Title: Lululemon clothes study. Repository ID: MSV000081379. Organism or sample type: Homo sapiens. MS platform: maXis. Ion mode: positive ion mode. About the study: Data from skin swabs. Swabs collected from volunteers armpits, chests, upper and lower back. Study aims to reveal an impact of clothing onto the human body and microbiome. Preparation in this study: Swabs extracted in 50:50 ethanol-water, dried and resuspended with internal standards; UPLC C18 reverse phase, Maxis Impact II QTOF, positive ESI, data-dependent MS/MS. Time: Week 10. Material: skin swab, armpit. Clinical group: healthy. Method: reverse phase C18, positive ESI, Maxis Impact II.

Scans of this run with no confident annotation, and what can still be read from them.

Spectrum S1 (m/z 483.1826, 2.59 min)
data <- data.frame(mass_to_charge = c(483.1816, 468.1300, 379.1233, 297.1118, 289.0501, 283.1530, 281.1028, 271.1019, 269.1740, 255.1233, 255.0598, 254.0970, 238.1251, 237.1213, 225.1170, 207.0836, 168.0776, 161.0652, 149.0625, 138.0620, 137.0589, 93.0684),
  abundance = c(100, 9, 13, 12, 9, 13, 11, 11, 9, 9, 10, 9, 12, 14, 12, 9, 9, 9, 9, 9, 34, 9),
  annotation = c("C21H32NaO11+ (precursor)", NA, NA, "C18H17O4+ (C3H15NaO7 lost)", "C9H14NaO9+ (C12H18O2 lost)", NA, NA, "C9H19O9+", NA, NA, NA, NA, NA, NA, NA, NA, NA, NA, NA, NA, NA, NA))
Annotation: [M+Na]+ of C21H32O11; a weak lead is CC(CCc1ccc(O)cc1)OC1OC(COC2OCC(O)(CO)C2O)C(O)C(O)C1O or something close to it. This ion alone may not settle the call. Estimated probability 0.50.

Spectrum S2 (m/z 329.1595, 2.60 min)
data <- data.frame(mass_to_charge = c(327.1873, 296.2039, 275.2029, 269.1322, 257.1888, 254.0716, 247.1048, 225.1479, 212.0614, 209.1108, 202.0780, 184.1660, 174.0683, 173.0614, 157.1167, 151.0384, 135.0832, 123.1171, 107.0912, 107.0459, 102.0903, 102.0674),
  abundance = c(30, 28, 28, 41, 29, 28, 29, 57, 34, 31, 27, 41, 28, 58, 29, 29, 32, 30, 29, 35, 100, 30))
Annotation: Ion formula probably C16H25O7+. This scan alone may not settle the call. Some main peaks are unassigned, so the spectrum may be mixed.

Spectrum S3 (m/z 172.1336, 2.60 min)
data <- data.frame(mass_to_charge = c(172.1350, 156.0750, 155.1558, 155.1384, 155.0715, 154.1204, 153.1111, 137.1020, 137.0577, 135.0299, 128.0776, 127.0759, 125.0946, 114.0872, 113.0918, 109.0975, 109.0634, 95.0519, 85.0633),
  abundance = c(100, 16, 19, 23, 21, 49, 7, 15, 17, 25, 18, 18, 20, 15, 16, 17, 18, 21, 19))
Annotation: Ion formula probably C9H18NO2+. Possibly formed in the source.

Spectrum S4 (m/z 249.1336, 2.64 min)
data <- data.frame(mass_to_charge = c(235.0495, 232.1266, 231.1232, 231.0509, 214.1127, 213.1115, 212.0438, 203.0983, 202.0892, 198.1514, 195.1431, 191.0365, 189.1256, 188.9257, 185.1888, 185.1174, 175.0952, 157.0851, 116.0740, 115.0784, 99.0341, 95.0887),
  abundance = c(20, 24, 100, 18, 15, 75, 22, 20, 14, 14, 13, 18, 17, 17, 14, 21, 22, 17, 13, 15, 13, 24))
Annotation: Ion formula probably C11H21O6+. Some main peaks are unassigned, so the spectrum may be mixed.

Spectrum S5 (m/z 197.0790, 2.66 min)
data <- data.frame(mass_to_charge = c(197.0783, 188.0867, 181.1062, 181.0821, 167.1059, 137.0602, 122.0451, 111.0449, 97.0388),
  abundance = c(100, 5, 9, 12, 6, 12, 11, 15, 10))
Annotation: Ion formula probably C8H14NaO4+. This scan alone may not settle the call.

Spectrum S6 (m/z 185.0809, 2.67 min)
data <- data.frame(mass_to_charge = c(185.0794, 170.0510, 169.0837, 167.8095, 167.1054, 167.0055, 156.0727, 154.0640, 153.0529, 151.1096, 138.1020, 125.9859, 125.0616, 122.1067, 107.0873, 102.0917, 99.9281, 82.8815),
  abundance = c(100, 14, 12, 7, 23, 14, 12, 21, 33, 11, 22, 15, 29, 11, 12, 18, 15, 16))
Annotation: Ion formula C9H13O4+; adduct and structure open. This scan alone may not settle the call.

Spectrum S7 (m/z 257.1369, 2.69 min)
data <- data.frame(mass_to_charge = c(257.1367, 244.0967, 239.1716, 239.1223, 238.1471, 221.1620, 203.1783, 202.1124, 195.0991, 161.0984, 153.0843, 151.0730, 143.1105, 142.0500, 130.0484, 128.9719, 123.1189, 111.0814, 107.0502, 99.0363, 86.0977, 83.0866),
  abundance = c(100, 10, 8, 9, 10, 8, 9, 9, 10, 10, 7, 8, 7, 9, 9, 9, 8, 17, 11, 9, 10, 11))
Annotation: Neutral losses: HCl to 221.1620, C6H10O4 to 111.0814. By mass alone: 86.0977 C5H12N+, 83.0866 C6H11+. Possible markers: 86.0977 (leucine or isoleucine immonium).

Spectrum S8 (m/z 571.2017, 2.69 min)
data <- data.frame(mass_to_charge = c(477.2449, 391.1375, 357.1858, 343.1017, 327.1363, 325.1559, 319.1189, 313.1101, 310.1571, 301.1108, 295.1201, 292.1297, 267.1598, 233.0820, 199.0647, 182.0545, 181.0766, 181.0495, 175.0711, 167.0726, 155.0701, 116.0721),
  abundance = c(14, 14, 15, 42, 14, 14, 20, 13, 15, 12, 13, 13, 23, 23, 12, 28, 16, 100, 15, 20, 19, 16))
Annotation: Neutral losses: C6H12O6 to 391.1375. By mass alone: 116.0721 C5H10NO2+.

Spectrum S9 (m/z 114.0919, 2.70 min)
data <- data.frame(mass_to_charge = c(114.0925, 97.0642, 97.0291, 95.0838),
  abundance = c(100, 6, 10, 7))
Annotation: Ion formula probably C6H12NO+. This scan alone may not settle the call.

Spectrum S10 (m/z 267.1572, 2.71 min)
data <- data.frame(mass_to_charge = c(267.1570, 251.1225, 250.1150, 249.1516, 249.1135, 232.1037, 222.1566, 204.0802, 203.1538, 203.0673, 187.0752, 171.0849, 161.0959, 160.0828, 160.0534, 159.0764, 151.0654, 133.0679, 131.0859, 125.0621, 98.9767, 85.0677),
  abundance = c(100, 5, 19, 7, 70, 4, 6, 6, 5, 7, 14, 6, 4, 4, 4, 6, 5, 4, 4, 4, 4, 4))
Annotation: Ion formula probably C15H23O4+. This scan alone may not settle the call.

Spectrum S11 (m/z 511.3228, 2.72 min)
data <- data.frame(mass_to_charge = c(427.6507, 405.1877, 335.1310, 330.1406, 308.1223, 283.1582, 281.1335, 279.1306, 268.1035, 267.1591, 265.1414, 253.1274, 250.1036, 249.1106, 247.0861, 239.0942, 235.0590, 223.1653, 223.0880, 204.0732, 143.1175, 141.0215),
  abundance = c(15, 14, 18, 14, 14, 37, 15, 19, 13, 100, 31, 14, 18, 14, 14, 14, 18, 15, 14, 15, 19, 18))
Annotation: Ion formula C26H48NaO8+; adduct and structure open. This scan alone may not settle the call. Some main peaks are unassigned, so the spectrum may be mixed.

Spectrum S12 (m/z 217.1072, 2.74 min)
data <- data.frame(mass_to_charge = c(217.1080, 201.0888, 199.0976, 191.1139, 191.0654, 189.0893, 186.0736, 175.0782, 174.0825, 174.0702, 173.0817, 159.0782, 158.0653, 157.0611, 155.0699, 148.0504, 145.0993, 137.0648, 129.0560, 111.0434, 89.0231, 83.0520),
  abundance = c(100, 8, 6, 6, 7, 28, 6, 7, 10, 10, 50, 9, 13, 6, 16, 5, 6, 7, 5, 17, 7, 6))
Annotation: Ion formula C10H17O5+; adduct and structure open. This scan alone may not settle the call.

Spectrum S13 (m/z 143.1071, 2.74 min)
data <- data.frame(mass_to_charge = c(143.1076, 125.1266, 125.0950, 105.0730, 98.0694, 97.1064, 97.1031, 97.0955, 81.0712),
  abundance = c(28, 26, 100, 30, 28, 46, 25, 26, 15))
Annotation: Likely formula C8H14O2 ([M+H]+, ion C8H15O2+).

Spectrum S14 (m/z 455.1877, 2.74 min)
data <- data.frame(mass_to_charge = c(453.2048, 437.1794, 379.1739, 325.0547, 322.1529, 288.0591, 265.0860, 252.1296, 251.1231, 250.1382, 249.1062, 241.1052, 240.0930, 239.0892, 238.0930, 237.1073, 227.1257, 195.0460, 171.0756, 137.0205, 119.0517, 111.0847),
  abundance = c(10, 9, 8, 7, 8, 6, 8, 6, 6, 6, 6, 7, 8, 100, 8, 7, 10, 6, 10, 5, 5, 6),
  annotation = c(NA, "C20H30NaO9+ (H2O lost)", NA, "C12H14NaO9+ (C8H18O lost)", NA, NA, NA, NA, "C12H20NaO4+", NA, NA, NA, NA, NA, NA, "C11H18NaO4+", NA, "C13H7O2+", NA, "C5H6NaO3+", NA, NA))
Annotation: Tentatively Lactone G (AA-DEG), O=C1CCCCC(=O)OCCOCCO1 (C10H16O5, [2M+Na]+). This ion alone may not settle the call. Estimated probability 0.57.

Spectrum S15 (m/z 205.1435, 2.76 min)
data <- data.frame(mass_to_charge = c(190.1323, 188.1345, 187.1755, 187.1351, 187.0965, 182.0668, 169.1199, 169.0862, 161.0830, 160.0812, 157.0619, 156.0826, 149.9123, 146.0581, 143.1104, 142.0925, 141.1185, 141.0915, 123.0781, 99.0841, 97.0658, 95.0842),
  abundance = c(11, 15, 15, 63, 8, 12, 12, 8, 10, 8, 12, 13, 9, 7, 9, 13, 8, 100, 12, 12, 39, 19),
  annotation = c(NA, NA, NA, "C10H19O3+ (H2O lost)", NA, NA, NA, NA, NA, NA, NA, NA, NA, NA, NA, NA, NA, "C8H13O2+ (C2H8O2 lost)", NA, NA, "C6H9O+ (C4H12O3 lost)", "C7H11+ (C3H10O4 lost)"))
Annotation: Likely formula C10H20O4 ([M+H]+, ion C10H21O4+). This scan alone may not settle the call. Estimated probability 0.91.
